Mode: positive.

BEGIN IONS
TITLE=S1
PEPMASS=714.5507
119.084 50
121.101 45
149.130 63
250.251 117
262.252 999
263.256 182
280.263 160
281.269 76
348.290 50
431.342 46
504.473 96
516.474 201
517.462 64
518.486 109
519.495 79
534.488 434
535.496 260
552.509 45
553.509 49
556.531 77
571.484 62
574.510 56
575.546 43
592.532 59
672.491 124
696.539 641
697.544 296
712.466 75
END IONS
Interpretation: Tentatively the lipid HexCer 34:2;O3 (C40H75NO9, [M+H]+). Estimated probability 0.59. RT 716 s.
Peak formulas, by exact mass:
- 696.539 C40H74NO8+
- 592.532 C37H70NO4+
- 556.531 C34H70NO4+
- 534.488 C34H64NO3+
- 517.462 C34H61O3+
- 348.290 C22H38NO2+
- 280.263 C18H34NO+
- 262.252 C18H32N+
- 121.101 C9H13+

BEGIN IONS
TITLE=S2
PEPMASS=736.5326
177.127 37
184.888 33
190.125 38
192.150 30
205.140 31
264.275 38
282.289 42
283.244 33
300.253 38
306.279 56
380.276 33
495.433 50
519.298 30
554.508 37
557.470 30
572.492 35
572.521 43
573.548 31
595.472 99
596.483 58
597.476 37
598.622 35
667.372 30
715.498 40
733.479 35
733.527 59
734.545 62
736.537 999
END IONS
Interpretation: Composition C40H75NNaO9+; not identified further. Another ion of the same compound would help confirm this. RT 719 s.

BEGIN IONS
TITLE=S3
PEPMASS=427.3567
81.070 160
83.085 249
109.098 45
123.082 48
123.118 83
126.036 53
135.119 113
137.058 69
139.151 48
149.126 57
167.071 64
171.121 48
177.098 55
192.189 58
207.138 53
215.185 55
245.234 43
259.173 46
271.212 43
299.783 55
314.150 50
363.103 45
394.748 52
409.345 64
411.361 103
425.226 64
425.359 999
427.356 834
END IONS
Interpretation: Ion formula probably C29H47O2+. RT 715 s.

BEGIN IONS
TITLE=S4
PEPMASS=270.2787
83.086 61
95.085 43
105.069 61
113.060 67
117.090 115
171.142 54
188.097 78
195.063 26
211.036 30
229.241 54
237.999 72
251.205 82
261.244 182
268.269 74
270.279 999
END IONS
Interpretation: Composition C17H36NO+; not identified further. This scan alone may not settle the call. RT 711 s.

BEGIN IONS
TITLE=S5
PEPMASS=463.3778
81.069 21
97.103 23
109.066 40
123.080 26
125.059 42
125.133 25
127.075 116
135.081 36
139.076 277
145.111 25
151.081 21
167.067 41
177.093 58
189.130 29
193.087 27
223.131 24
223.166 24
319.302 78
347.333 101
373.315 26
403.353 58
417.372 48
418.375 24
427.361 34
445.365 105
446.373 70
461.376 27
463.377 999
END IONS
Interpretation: Likely formula C29H50O4 ([M+H]+, ion C29H51O4+). RT 715 s.

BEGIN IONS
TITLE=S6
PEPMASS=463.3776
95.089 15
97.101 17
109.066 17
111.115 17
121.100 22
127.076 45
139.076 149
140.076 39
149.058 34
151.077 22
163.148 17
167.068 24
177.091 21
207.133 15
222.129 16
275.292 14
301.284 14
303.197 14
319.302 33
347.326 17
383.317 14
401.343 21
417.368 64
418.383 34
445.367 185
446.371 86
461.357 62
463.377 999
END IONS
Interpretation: Composition C29H51O4+; not identified further. RT 716 s.

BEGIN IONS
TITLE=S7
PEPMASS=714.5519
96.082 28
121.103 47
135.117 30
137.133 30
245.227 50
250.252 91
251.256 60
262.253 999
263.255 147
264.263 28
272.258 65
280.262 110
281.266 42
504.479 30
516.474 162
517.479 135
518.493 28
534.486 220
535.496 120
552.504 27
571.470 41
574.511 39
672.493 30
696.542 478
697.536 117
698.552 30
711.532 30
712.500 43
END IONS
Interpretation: Tentatively the lipid HexCer 34:2;O3 (C40H75NO9, [M+H]+). Estimated probability 0.59. RT 716 s.
Peak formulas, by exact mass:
- 696.542 C40H74NO8+
- 571.470 C37H63O4+
- 534.486 C34H64NO3+
- 272.258 C16H34NO2+
- 262.253 C18H32N+
- 250.252 C17H32N+

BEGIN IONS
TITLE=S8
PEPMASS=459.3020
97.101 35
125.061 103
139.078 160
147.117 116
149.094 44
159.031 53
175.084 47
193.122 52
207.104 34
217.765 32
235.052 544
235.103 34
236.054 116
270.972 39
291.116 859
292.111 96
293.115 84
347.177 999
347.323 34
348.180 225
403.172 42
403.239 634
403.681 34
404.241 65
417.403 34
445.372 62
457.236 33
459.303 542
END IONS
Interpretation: Likely formula C28H43O3P ([M+H]+, ion C28H44O3P+). This scan alone may not settle the call. Estimated probability 0.89. RT 712 s.
Ranked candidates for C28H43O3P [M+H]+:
- bis(2,4-ditert-butylphenyl) hydrogen phosphite, CC(C)(C)c1ccc(OP(O)Oc2ccc(C(C)(C)C)cc2C(C)(C)C)c(C(C)(C)C)c1: 0.48
- bis(2,6-ditert-butylphenyl) hydrogen phosphite, CC(C)(C)c1cccc(C(C)(C)C)c1OP(O)Oc1c(C(C)(C)C)cccc1C(C)(C)C: 0.03
- not listed: 0.49
Peak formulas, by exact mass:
- 459.303 C28H44O3P+ (precursor)
- 403.239 C24H36O3P+
- 347.177 C20H28O3P+
- 235.052 C12H12O3P+
- 147.117 C11H15+

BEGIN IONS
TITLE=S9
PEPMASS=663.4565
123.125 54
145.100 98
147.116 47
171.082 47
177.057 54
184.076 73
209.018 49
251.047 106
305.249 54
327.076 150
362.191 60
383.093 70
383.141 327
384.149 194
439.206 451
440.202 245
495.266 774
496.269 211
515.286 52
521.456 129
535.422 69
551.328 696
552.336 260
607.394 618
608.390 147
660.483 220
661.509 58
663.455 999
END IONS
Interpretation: [M+H]+ of C42H63O4P; probably Tris(2,4-di-tert-butylphenyl)phosphate, CC(C)(C)c1ccc(OP(=O)(Oc2ccc(C(C)(C)C)cc2C(C)(C)C)Oc2ccc(C(C)(C)C)cc2C(C)(C)C)c(C(C)(C)C)c1 or a near isomer. Estimated probability 0.71. RT 719 s.
Ranked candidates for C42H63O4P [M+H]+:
- Tris(2,4-di-tert-butylphenyl)phosphate, CC(C)(C)c1ccc(OP(=O)(Oc2ccc(C(C)(C)C)cc2C(C)(C)C)Oc2ccc(C(C)(C)C)cc2C(C)(C)C)c(C(C)(C)C)c1: 0.40
- not listed: 0.60
Peak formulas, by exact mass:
- 663.455 C42H64O4P+ (precursor)
- 552.336 C34H49O4P+•
- 551.328 C34H48O4P+
- 495.266 C30H40O4P+
- 384.149 C22H25O4P+•
- 383.141 C22H24O4P+
- 251.047 C12H12O4P+
- 147.116 C11H15+

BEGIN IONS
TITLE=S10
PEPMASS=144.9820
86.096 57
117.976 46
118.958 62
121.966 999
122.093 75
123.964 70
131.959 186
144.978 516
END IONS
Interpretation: Likely inorganic or metal-containing ion. Estimated probability 0.80. RT 719 s.

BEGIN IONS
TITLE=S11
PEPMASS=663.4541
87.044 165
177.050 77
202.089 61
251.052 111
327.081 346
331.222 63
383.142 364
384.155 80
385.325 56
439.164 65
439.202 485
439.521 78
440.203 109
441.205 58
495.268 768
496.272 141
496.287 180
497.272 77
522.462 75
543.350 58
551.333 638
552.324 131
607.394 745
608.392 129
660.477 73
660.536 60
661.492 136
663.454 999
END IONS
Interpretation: [M+H]+ of C42H63O4P; probably Tris(2,4-di-tert-butylphenyl)phosphate, CC(C)(C)c1ccc(OP(=O)(Oc2ccc(C(C)(C)C)cc2C(C)(C)C)Oc2ccc(C(C)(C)C)cc2C(C)(C)C)c(C(C)(C)C)c1 or a near isomer. RT 717 s.

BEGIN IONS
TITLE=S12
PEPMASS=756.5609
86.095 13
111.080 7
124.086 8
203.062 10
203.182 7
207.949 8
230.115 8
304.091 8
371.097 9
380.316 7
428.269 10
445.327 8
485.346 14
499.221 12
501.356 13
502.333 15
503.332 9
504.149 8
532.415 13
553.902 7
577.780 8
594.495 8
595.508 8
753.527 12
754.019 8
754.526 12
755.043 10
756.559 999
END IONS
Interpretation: Ion formula probably C40H79NNaO10+. Another ion of the same compound would help confirm this. RT 711 s.

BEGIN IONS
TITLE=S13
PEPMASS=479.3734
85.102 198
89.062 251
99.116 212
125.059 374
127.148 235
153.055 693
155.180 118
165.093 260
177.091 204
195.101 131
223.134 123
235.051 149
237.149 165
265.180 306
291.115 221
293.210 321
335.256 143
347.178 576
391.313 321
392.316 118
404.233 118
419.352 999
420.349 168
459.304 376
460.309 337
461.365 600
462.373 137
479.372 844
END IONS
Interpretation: Ion formula probably C29H51O5+. RT 712 s.

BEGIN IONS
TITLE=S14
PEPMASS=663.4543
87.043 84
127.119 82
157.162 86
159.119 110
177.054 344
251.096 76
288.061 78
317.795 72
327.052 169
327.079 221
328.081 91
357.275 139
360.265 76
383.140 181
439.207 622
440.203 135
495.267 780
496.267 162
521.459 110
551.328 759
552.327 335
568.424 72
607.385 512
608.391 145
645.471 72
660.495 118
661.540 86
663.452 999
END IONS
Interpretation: Tentatively Tris(2,4-di-tert-butylphenyl)phosphate, CC(C)(C)c1ccc(OP(=O)(Oc2ccc(C(C)(C)C)cc2C(C)(C)C)Oc2ccc(C(C)(C)C)cc2C(C)(C)C)c(C(C)(C)C)c1 or a related isomer (C42H63O4P, [M+H]+). RT 716 s.

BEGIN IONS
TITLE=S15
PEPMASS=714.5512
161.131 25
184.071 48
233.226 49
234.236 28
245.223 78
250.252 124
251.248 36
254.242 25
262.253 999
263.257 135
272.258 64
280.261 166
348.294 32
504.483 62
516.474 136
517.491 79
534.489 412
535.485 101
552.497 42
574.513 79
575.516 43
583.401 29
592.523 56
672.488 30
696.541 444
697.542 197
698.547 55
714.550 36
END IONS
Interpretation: Tentatively the lipid HexCer 34:2;O3 (C40H75NO9, [M+H]+). Estimated probability 0.50. RT 714 s.
Peak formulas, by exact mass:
- 714.550 C40H76NO9+ (precursor)
- 696.541 C40H74NO8+
- 552.497 C34H66NO4+
- 534.489 C34H64NO3+
- 272.258 C16H34NO2+
- 262.253 C18H32N+
- 250.252 C17H32N+
- 233.226 C17H29+

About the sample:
Organism: Mus musculus
Acquired on: maXis
Title: CalTech murine model autism study
Tags: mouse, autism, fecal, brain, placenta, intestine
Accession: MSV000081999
